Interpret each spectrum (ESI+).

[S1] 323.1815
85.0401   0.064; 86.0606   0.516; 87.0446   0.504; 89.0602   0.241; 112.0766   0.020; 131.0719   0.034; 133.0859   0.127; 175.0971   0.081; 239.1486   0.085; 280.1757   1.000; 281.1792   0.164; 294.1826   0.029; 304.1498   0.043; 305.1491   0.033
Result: Tentative formulas, best first: C13H27N2O7+ (score 0.31, explains 76%). Neutral losses: HNCO to 280.1757. Small ions: 89.0602 C4H9O2+, 87.0446 C4H7O2+, 86.0606 C4H8NO+, 85.0401 C3H5N2O+. Often a marker: 89.0602 (polyethylene glycol unit); isomers are possible. It comes off at 1.3 min.

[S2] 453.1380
85.0298   0.103; 114.0924   0.025; 120.0821   0.025; 123.0442   0.466 [C7H7O2+]; 139.0389   1.000 [C7H7O3+]; 140.0442   0.091; 147.0446   0.139 [C9H7O2+]; 151.0402   0.029; 163.0407   0.027; 165.0545   0.168 [C9H9O3+]; 181.0512   0.033; 207.0673   0.026; 273.0791   0.034; 291.0858   0.251 [C15H15O6+]; 292.0917   0.059; 394.2354   0.022; 450.8629   0.021
Result: Tentatively Catechin 7-O-glucopyranoside, OCC1OC(Oc2cc(O)c3c(c2)OC(c2ccc(O)c(O)c2)C(O)C3)C(O)C(O)C1O or a related isomer (C21H24O11, [M+H]+). Class: Flavonoids. It comes off at 1.5 min.
Candidates for C21H24O11 [M+H]+, with the chance of each: 0.50 Catechin 7-O-glucopyranoside, OCC1OC(Oc2cc(O)c3c(c2)OC(c2ccc(O)c(O)c2)C(O)C3)C(O)C(O)C1O | 0.17 Catechin-5-O-glucoside, OCC1OC(Oc2cc(O)cc3c2CC(O)C(c2ccc(O)c(O)c2)O3)C(O)C(O)C1O | 0.07 Catechin 4'-O-glucopyranoside, OCC1OC(Oc2ccc(C3Oc4cc(O)cc(O)c4CC3O)cc2O)C(O)C(O)C1O | 0.05 Catechin 3'-glucoside, OCC1OC(Oc2cc(C3Oc4cc(O)cc(O)c4CC3O)ccc2O)C(O)C(O)C1O | 0.21 something else

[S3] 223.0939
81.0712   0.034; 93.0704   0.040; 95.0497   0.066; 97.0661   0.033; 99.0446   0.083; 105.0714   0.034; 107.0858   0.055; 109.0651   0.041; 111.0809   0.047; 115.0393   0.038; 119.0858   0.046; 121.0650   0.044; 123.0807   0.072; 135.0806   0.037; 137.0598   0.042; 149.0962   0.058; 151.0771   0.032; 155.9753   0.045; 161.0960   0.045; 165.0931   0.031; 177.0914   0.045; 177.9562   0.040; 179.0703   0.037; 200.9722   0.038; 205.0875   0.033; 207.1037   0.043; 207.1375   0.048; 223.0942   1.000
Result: Ion C10H16NaO4+, likely [M+Na]+ of C10H16O4; structure open. It comes off at 1.6 min.

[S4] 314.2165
85.0660   0.037; 87.0446   1.000 [C4H7O2+]; 89.0602   0.175 [C4H9O2+]; 99.0443   0.052 [C5H7O2+]; 102.0928   0.040; 103.0394   0.345 [C4H7O3+]; 105.0337   0.047 [C7H5O+]; 114.0916   0.476; 115.0403   0.043; 123.1170   0.058 [C9H15+]; 130.1594   0.076; 131.0702   0.179 [C6H11O3+]; 131.1194   0.040; 133.0860   0.096; 147.0651   0.066 [C6H11O4+]; 149.0597   0.215 [C9H9O2+]; 151.0985   0.038; 159.0652   0.195 [C7H11O4+]; 163.0965   0.048 [C7H15O4+]; 175.0965   0.169; 176.0917   0.229; 191.0918   0.047; 216.1229   0.935 [C10H18NO4+ (C3H14O3 lost)]; 219.1226   0.245 [C10H19O5+ (C3H13NO2 lost)]; 237.1331   0.149 [C10H21O6+ (C3H11NO lost)]; 271.1695   0.041; 279.1479   0.036; 297.1587   0.042
Result: Tentative composition C13H32NO7+. This spectrum alone may not be enough to confirm it. It comes off at 1.4 min.

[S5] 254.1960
87.0446   0.373 [C4H7O2+]; 89.0603   0.746 [C4H9O2+]; 93.0708   0.084 [C7H9+]; 95.0497   0.298 [C6H7O+]; 95.0869   0.089; 97.0661   0.169; 99.0452   0.224 [C5H7O2+]; 103.0758   0.440 [C5H11O2+]; 109.0662   0.222; 111.0817   0.078 [C7H11O+]; 114.0917   0.409; 123.0458   0.164; 123.0817   0.109 [C8H11O+]; 125.0606   0.082 [C7H9O2+]; 133.0876   0.382; 135.0822   0.079; 149.0971   0.102; 151.0394   0.085; 151.0964   0.312 [C6H15O4+]; 153.0917   0.115; 177.0922   0.076; 191.0725   0.080; 209.1383   1.000 [C9H21O5+ (C2H7N lost)]; 210.1440   0.077; 232.9312   0.088; 237.0781   0.148; 239.1487   0.326; 254.2000   0.220
Result: Tentative composition C11H28NO5+. It comes off at 1.4 min.

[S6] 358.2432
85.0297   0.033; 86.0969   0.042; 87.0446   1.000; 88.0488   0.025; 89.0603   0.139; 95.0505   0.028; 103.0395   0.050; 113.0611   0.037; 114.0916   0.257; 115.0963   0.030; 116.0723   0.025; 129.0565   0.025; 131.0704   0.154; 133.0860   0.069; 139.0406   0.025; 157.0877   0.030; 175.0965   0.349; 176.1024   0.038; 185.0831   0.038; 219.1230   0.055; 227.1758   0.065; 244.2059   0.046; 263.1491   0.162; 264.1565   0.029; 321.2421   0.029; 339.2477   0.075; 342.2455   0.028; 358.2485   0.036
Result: Small ions: 131.0704 C6H11O3+, 114.0916 C6H12NO+, 103.0395 C4H7O3+, 89.0603 C4H9O2+, 87.0446 C4H7O2+. It comes off at 1.7 min.

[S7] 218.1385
81.0711   0.063; 85.0662   0.051; 86.0613   0.062; 87.0447   0.188 [C4H7O2+]; 93.0712   0.069; 95.0503   0.049 [C6H7O+]; 95.0866   0.028; 99.0445   0.287 [C5H7O2+]; 100.0760   0.097; 109.0656   0.030; 114.0927   0.065; 118.0666   0.053; 119.0869   0.055; 123.0819   0.061; 125.0610   0.085; 127.0767   0.056; 129.0918   0.041 [C7H13O2+ (C3H7NO2 lost)]; 137.0617   0.056; 137.0974   0.050; 141.0923   0.053 [C8H13O2+ (C2H7NO2 lost)]; 146.0598   0.243; 155.1067   0.128 [C9H15O2+ (CH5NO2 lost)]; 165.0913   0.216 [C10H13O2+ (2 H2O + NH3 lost)]; 174.0570   0.055; 183.1016   1.000 [C10H15O3+ (H2O + NH3 lost)]; 184.1048   0.138; 194.9433   0.243; 200.1311   0.049
Result: Ion C10H20NO4+, likely [M+NH4]+ of C10H16O4; structure open. A better scan would help confirm this. It comes off at 1.4 min.
Candidates for C10H16O4 [M+NH4]+, with the chance of each: 0.21 6,9-dioxo-decanoic acid, CC(=O)CCC(=O)CCCCC(=O)O | 0.79 something else

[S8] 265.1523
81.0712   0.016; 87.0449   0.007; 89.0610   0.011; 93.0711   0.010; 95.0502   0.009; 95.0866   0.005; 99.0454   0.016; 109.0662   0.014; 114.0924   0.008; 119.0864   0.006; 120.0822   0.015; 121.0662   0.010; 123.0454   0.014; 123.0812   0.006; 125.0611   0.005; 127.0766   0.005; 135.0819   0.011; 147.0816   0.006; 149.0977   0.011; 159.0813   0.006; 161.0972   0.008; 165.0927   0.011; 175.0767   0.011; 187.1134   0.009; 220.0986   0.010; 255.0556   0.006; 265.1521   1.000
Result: The ion is C12H22N2NaO3+. Another ion of the same compound would help confirm this. It comes off at 1.5 min.

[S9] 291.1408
84.0449   0.022; 86.0971   0.026; 123.0442   0.282 [C7H7O2+]; 136.0756   0.036; 139.0390   0.470 [C7H7O3+]; 140.0421   0.051; 147.0444   0.073; 161.0597   0.031; 165.0546   0.103; 182.0812   0.043; 207.0651   0.052; 247.1073   0.035; 259.1151   1.000 [C10H20NaO6+ (CH4O lost)]; 260.1183   0.134; 291.1410   0.707 [C11H24NaO7+ (precursor)]
Result: Tentative composition C11H24NaO7+. Another ion of the same compound would help confirm this. It comes off at 1.3 min.

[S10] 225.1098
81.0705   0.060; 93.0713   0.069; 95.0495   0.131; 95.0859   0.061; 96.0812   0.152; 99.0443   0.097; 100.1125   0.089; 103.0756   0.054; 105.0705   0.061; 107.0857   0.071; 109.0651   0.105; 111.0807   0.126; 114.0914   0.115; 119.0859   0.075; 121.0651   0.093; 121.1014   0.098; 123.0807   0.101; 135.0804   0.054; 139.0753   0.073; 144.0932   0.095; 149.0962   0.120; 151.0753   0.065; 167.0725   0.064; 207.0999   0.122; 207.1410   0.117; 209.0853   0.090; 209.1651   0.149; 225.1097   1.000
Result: Neutral losses: H2O to 207.0999. Small ions: 111.0807 C7H11O+, 103.0756 C5H11O2+, 99.0443 C5H7O2+, 96.0812 C6H10N+, 95.0859 C7H11+, 81.0705 C6H9+. It comes off at 1.5 min.

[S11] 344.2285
81.0709   0.027; 84.0819   0.050; 86.0976   0.069; 87.0446   0.963 [C4H7O2+]; 89.0602   0.133 [C4H9O2+]; 102.0917   1.000; 114.0914   0.095; 115.0762   0.021; 116.0718   0.022; 123.1169   0.197 [C9H15+]; 128.1083   0.025; 131.0717   0.087; 133.0871   0.055; 144.1037   0.058; 145.0513   0.060; 146.1183   0.023; 157.0875   0.029; 175.0964   0.445 [C8H15O4+]; 176.1008   0.039; 263.1486   0.194 [C12H23O6+ (C2H11NO2 lost)]; 326.2197   0.025
Result: Tentative composition C14H34NO8+. Class: Organooxygen compounds. A better scan would help confirm this. It comes off at 1.3 min.

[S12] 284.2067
81.0710   0.031; 86.0977   0.041; 87.0446   0.502 [C4H7O2+]; 89.0602   0.604 [C4H9O2+]; 90.0645   0.042; 95.0500   0.022; 99.0456   0.047; 114.0916   0.070; 131.0702   0.100 [C6H11O3+]; 133.0860   0.521; 134.0904   0.029; 151.0984   0.049; 177.1122   0.095; 195.1250   0.050; 217.0193   0.052; 219.1224   0.143; 237.1371   0.061; 239.1487   1.000 [C10H23O6+ (C2H7N lost)]; 240.1519   0.141; 265.1562   0.054; 266.1584   0.047
Result: Tentative composition C12H30NO6+. It comes off at 1.3 min.
Candidates for C12H26O6 [M+NH4]+, with the chance of each: 0.18 3,6,9,12,15-Pentaoxaheptadecan-1-ol, CCOCCOCCOCCOCCOCCO | 0.03 CCOC(COCCOCCOCCO)OCC (in silico) | 0.79 something else

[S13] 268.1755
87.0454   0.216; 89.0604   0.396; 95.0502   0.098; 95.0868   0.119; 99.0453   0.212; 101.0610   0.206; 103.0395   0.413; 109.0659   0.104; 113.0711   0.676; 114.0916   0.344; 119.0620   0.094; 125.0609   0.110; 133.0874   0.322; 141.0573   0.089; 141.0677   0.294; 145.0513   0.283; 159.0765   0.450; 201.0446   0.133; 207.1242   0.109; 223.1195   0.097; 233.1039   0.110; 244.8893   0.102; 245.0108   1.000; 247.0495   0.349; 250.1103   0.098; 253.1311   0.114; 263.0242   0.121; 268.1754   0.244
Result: Tentative composition C11H26NO6+. A better scan would help confirm this. It comes off at 1.3 min.

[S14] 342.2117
81.0341   0.068 [C5H5O+]; 85.0290   0.045 [C4H5O2+]; 87.0446   0.212 [C4H7O2+]; 89.0603   0.383 [C4H9O2+]; 103.0394   0.481 [C4H7O3+]; 109.0288   0.043 [C6H5O2+]; 114.0918   0.056; 131.0704   0.112 [C6H11O3+]; 133.0860   0.268; 140.0469   0.052; 144.1038   0.046; 147.0652   0.060 [C6H11O4+]; 155.0704   0.049 [C8H11O3+]; 163.0965   0.047 [C7H15O4+]; 175.0965   0.105 [C8H15O4+]; 177.1121   0.136 [C8H17O4+]; 181.0495   1.000 [C9H9O4+]; 182.0530   0.084; 191.0914   0.046; 199.0600   0.041; 251.1486   0.068 [C11H23O6+ (C3H9NO2 lost)]; 269.1593   0.060 [C11H25O7+ (C3H7NO lost)]; 279.1439   0.054 [C12H23O7+ (C2H9NO lost)]; 283.1753   0.062 [C12H27O7+ (C2H5NO lost)]; 297.1543   0.465 [C12H25O8+ (C2H7N lost)]; 298.1575   0.088; 325.0918   0.070; 342.2122   0.068 [C14H32NO8+ (precursor)]
Result: Tentative composition C14H32NO8+. It comes off at 1.6 min.

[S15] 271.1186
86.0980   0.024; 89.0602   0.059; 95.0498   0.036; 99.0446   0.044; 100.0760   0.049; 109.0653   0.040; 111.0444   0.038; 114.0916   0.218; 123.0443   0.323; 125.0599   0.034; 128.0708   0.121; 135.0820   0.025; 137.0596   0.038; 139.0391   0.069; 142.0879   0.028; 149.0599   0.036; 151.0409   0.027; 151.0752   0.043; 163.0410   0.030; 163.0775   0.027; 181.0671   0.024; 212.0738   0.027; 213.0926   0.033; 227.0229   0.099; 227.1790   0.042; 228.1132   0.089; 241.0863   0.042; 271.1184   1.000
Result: Tentative formulas, best first: C14H15N4O2+ (score 0.56, explains 78%). Top candidate: [M+H]+ of C14H14N4O2. Assuming C14H15N4O2+: fragments: 228.1132 C13H14N3O+, 151.0752 C9H11O2+, 149.0599 C9H9O2+, 137.0596 C8H9O2+, 128.0708 C6H10NO2+, 125.0599 C7H9O2+, 123.0443 C7H7O2+, 111.0444 C6H7O2+, 109.0653 C7H9O+, 100.0760 C5H10NO+, 99.0446 C5H7O2+, 95.0498 C6H7O+. Neutral losses: HNCO to 228.1132. It comes off at 1.7 min.

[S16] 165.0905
79.0548   0.075 [C6H7+ (C4H6O2 lost)]; 81.0705   0.108 [C6H9+ (C4H4O2 lost)]; 84.9603   0.611; 91.0547   0.111 [C7H7+ (C3H6O2 lost)]; 93.0704   0.163 [C7H9+ (C3H4O2 lost)]; 95.0496   0.092 [C6H7O+ (C4H6O lost)]; 95.0859   0.126 [C7H11+ (C3H2O2 lost)]; 97.0653   0.177 [C6H9O+ (C4H4O lost)]; 102.9706   0.135; 105.0702   0.089 [C8H9+ (C2H4O2 lost)]; 107.0860   0.158 [C8H11+ (C2H2O2 lost)]; 109.0651   0.211 [C7H9O+ (C3H4O lost)]; 109.1015   0.121 [C8H13+ (C2O2 lost)]; 119.0858   0.198 [C9H11+ (CH2O2 lost)]; 120.0445   0.076; 121.0285   0.101 [C7H5O2+ (C3H8 lost)]; 121.0650   0.123 [C8H9O+ (C2H4O lost)]; 123.0807   0.324 [C8H11O+ (C2H2O lost)]; 125.0598   0.116 [C7H9O2+ (C3H4 lost)]; 137.0961   0.426 [C9H13O+ (CO lost)]; 139.0754   0.362 [C8H11O2+ (C2H2 lost)]; 141.9788   0.146; 147.0440   0.120; 147.0805   0.235 [C10H11O+ (H2O lost)]; 149.0233   1.000; 149.0617   0.099; 149.0962   0.099; 165.0909   0.352 [C10H13O2+ (precursor)]
Result: The ion is C10H13O2+. It comes off at 1.6 min.
Candidates, with the chance of each: 0.07 1-phenylethyl acetate, CC(=O)OC(C)c1ccccc1 as [M+H]+ | 0.06 Furfuryl pentanoate, CCCCC(=O)OCc1ccco1 as [M+H-H2O]+ | 0.87 something else

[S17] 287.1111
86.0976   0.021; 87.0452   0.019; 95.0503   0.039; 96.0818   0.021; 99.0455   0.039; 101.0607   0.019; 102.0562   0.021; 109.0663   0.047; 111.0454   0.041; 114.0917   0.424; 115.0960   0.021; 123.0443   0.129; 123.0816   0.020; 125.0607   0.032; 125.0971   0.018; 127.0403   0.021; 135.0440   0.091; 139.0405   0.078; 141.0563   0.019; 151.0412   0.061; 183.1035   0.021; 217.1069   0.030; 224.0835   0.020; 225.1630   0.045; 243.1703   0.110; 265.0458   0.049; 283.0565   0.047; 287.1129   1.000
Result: Tentative composition C13H19O7+. A better scan would help confirm this. It comes off at 1.5 min.

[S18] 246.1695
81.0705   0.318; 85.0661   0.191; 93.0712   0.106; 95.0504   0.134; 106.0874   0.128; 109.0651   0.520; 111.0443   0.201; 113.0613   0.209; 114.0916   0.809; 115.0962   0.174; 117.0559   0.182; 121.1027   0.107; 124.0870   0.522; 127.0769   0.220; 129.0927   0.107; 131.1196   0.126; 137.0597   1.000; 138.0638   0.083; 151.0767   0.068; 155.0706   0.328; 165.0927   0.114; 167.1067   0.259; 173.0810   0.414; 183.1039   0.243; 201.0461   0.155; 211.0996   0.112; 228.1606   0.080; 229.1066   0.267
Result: The ion is C12H24NO4+. It comes off at 1.4 min.

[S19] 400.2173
85.0303   0.048; 86.0974   0.143; 89.0603   0.532 [C4H9O2+]; 95.9693   0.050; 114.0923   0.087; 117.0184   1.000 [C4H5O4+]; 123.1194   0.060; 129.0554   0.049 [C6H9O3+]; 130.1591   0.957; 133.0858   0.451; 140.0697   0.077; 145.0515   0.065; 158.0822   0.059 [C7H12NO3+]; 177.1129   0.071 [C8H17O4+]; 192.1967   0.056; 202.1097   0.226; 205.0730   0.084; 229.0382   0.053; 247.0515   0.101; 249.0987   0.118; 283.1770   0.066 [C12H27O7+]; 355.1608   0.424 [C14H27O10+ (C2H7N lost)]
Result: Tentative composition C16H34NO10+. It comes off at 1.4 min.

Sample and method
Source given for the study: environmental samples
MS platform: Q Exactive
Preparation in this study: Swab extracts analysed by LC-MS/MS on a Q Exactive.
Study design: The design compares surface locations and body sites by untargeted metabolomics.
Material: car surface swab
Title: MS Human habitat Group 3
MassIVE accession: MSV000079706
